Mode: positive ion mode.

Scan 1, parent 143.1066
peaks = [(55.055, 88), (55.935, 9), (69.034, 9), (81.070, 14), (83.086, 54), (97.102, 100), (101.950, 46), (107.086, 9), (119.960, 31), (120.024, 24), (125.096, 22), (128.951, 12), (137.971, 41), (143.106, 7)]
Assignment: [M+H]+ of C8H14O2; best candidate, uncertain: gamma-Octanolactone, CCCCC1CCC(=O)O1. Estimated probability 0.51. Retention 24.4 min.
Fragment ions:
55.055: C4H7+ (C4H8O2 lost)
69.034: C4H5O+ (C4H10O lost)
81.070: C6H9+ (C2H6O2 lost)
83.086: C6H11+ (C2H4O2 lost)
97.102: C7H13+ (CH2O2 lost)
107.086: C8H11+ (2 H2O lost)
125.096: C8H13O+ (H2O lost)
143.106: C8H15O2+ (precursor)
Chance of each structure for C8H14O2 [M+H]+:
gamma-Octanolactone, CCCCC1CCC(=O)O1 51%
CCCC1CCCC(=O)O1 17%
something else 32%

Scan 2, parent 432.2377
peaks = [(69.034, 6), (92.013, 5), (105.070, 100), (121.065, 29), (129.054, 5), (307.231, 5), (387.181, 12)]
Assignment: Ion formula probably C24H34NO6+. Estimated probability 0.85. Retention 24.4 min.
Fragment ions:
69.034: C4H5O+
105.070: C8H9+
121.065: C8H9O+
129.054: C6H9O3+
387.181: C22H27O6+ (C2H7N lost)

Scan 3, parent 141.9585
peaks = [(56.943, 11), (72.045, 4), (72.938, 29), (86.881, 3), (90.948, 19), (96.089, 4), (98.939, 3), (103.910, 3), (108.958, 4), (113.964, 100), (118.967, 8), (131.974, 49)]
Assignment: Likely inorganic or metal-containing ion. Estimated probability 0.80. Retention 24.6 min.

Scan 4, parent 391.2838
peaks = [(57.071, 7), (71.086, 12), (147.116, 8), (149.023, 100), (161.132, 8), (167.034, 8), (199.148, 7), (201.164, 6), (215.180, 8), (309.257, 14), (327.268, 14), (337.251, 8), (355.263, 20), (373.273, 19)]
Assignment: Likely 12-Ketolithocholic acid, CC(CCC(=O)O)C1CCC2C3CCC4CC(O)CCC4(C)C3CC(=O)C12C or a close isomer (C24H38O4, [M+H]+). Estimated probability 0.76. Retention 25.3 min.
Fragment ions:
57.071: C4H9+
71.086: C5H11+
147.116: C11H15+
149.023: C8H5O3+
161.132: C12H17+
167.034: C8H7O4+
199.148: C15H19+
201.164: C15H21+
215.180: C16H23+
Chance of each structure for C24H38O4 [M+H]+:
12-Ketolithocholic acid, CC(CCC(=O)O)C1CCC2C3CCC4CC(O)CCC4(C)C3CC(=O)C12C 14%
3beta-Hydroxy-11-oxo-5beta-cholan-24-oic Acid, CC(CCC(=O)O)C1CCC2C3CCC4CC(O)CCC4(C)C3C(=O)CC12C 12%
3alpha,7beta-Dihydroxy-5beta-chol-22-en-24-oic Acid, CC(C=CC(=O)O)C1CCC2C3C(O)CC4CC(O)CCC4(C)C3CCC12C 6%
7beta-Hydroxy-12-oxo-5beta-cholan-24-oic Acid, CC(CCC(=O)O)C1CCC2C3C(O)CC4CCCCC4(C)C3CC(=O)C12C 5%
something else 63%

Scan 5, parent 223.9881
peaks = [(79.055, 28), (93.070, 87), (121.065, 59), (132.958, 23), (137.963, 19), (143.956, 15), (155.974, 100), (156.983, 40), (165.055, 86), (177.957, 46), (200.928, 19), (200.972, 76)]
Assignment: Likely inorganic or metal-containing ion. This scan alone may not settle the call. Estimated probability 0.78. Retention 25.6 min.

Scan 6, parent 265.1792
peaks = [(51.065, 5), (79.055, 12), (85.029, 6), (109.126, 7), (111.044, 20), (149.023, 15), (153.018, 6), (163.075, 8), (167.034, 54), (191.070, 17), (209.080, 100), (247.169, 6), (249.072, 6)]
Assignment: Small ions: 111.044 C6H7O2+, 85.029 C4H5O2+, 79.055 C6H7+. Retention 25.9 min.

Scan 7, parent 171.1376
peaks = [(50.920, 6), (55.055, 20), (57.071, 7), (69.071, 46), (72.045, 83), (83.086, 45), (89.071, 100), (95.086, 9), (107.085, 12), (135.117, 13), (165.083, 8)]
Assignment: Ion C10H19O2+, likely [M+H]+ of C10H18O2; structure open. Retention 26.0 min.

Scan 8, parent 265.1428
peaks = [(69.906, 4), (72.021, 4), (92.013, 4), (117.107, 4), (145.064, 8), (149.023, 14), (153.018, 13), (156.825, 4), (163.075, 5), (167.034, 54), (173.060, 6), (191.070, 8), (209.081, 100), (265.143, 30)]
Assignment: Precursor loses C4H8 to 209.081. Small ions: 149.023 C8H5O3+. Retention 26.1 min.

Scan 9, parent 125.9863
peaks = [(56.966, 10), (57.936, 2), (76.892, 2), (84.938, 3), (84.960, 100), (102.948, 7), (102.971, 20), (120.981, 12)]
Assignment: Likely calcium adduct ion: CaC3H4NO2+. Estimated probability 0.65. Retention 26.3 min.

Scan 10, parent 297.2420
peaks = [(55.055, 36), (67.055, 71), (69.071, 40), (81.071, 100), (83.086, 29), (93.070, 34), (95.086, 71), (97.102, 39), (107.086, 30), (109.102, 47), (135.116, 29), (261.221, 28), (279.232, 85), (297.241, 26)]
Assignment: Tentatively the lipid FA 18:1;O2 (C18H34O4, [M+H-H2O]+). Estimated probability 0.55. Retention 27.0 min.
Fragment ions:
55.055: C4H7+
67.055: C5H7+
69.071: C5H9+
81.071: C6H9+
83.086: C6H11+
93.070: C7H9+
95.086: C7H11+
97.102: C7H13+
107.086: C8H11+
109.102: C8H13+
135.116: C10H15+
297.241: C18H33O3+ (precursor)

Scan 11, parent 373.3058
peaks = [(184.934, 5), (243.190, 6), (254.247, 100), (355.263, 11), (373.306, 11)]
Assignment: Ion formula probably C20H41N2O4+. Retention 27.2 min.

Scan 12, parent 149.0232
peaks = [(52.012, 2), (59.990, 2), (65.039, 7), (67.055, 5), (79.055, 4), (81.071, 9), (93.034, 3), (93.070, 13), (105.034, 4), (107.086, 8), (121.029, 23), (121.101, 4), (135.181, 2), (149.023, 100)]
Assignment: Composition C8H5O3+; not identified further. Retention 27.5 min.

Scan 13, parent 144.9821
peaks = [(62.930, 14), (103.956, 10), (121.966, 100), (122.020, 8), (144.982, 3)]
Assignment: Likely inorganic or metal-containing ion. Estimated probability 0.80. Retention 27.8 min.

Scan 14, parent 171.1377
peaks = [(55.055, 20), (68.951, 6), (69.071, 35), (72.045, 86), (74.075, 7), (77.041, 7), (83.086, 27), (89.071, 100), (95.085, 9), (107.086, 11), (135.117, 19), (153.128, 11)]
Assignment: Ion C10H19O2+, likely [M+H]+ of C10H18O2; structure open. Retention 28.2 min.

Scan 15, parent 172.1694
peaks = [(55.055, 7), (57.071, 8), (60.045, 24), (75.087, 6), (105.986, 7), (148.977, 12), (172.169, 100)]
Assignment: Ion C10H22NO+, likely [M+H]+ of C10H21NO; structure open. Likely class: Carboxylic acids and derivatives. This scan alone may not settle the call. Estimated probability 0.87. Retention 28.2 min.
Fragment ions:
55.055: C4H7+
57.071: C4H9+
60.045: C2H6NO+
172.169: C10H22NO+ (precursor)
Chance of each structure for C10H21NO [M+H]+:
WS-23, CNC(=O)C(C)(C(C)C)C(C)C 32%
something else 68%

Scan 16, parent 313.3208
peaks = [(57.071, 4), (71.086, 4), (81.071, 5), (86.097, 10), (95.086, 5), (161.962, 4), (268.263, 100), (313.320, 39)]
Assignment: Ion C19H41N2O+, likely [M+H]+ of C19H40N2O; structure open. Retention 28.3 min.

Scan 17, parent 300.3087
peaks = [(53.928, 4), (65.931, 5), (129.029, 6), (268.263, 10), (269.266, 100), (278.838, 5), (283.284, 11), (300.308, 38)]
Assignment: Composition C18H39N2O+; not identified further. The selected precursor is its M+1 isotope peak. Retention 28.4 min.

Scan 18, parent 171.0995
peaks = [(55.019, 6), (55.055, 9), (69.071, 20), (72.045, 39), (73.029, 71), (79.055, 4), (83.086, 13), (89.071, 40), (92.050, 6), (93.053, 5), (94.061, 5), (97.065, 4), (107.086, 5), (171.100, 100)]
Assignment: Ion formula probably C12H12N+. The selected precursor is its M+1 isotope peak. Retention 28.7 min.

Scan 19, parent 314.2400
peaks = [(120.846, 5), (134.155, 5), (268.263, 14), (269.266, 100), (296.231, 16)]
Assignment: Ion formula probably C18H33O4+. The selected precursor is its M+1 isotope peak. Retention 28.9 min.

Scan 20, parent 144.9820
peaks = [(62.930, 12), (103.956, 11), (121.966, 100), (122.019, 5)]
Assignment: Likely inorganic or metal-containing ion. Estimated probability 0.80. Retention 29.5 min.

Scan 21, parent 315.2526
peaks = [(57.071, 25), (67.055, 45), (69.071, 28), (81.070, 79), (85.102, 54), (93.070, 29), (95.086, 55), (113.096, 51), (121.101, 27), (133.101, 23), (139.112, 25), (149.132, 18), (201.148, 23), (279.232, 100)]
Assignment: Ion C18H35O4+, likely [M+H]+ of C18H34O4; structure open. Estimated probability 0.89. Retention 29.6 min.
Fragment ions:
57.071: C4H9+
67.055: C5H7+
69.071: C5H9+
81.070: C6H9+
85.102: C6H13+
93.070: C7H9+
95.086: C7H11+
113.096: C7H13O+
121.101: C9H13+
133.101: C10H13+
139.112: C9H15O+
149.132: C11H17+
201.148: C11H21O3+
279.232: C18H31O2+ (2 H2O lost)

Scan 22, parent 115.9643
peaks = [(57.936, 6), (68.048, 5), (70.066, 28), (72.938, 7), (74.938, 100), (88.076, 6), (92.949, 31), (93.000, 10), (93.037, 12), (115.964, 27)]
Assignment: Likely inorganic or metal-containing ion. This scan alone may not settle the call. Estimated probability 0.78. Retention 29.6 min.

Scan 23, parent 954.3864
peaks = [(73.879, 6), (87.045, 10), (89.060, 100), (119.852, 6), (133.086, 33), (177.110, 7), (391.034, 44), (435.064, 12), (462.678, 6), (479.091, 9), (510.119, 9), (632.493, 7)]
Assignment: Small ions: 133.086 C6H13O3+, 89.060 C4H9O2+, 87.045 C4H7O2+. Often a marker: 133.086 (polyethylene glycol unit), 89.060 (polyethylene glycol unit); isomers are possible. Retention 29.9 min.

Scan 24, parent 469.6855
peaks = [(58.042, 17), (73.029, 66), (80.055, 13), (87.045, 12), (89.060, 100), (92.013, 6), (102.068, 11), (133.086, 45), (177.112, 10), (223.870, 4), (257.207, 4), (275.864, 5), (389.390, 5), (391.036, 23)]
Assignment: Small ions: 89.060 C4H9O2+, 87.045 C4H7O2+. Often a marker: 89.060 (polyethylene glycol unit); isomers are possible. Retention 29.9 min.

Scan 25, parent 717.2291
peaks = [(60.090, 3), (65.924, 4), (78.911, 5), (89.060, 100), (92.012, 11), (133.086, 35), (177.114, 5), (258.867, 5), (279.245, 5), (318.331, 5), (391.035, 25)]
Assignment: Small ions: 133.086 C6H13O3+, 89.060 C4H9O2+. Often a marker: 133.086 (polyethylene glycol unit), 89.060 (polyethylene glycol unit); isomers are possible. Retention 30.0 min.

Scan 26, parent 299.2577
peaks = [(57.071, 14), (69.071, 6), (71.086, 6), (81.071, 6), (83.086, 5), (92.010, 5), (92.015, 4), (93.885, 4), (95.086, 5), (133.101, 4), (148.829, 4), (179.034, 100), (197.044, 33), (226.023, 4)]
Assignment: Ion formula probably C18H35O3+. Much of the strong signal is not assigned to this ion. Retention 30.1 min.

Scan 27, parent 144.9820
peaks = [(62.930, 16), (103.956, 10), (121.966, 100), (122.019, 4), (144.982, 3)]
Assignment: Likely inorganic or metal-containing ion. Estimated probability 0.80. Retention 30.2 min.

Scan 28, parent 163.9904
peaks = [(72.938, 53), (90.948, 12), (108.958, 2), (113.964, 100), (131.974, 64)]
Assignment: Likely inorganic or metal-containing ion. Estimated probability 0.80. Retention 30.6 min.

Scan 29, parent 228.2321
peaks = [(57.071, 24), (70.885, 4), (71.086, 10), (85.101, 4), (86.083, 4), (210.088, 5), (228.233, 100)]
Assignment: Composition C14H30NO+; not identified further. This scan alone may not settle the call. Estimated probability 0.98. Retention 30.7 min.
Fragment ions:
57.071: C4H9+
71.086: C5H11+
85.101: C6H13+
228.233: C14H30NO+ (precursor)

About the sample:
Instrument: Q Exactive
Study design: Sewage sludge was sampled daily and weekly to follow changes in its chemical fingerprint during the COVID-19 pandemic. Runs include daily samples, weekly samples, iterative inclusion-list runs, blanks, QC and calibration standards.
Method: iterative inclusion list acquisition
Material: sewage sludge
Project: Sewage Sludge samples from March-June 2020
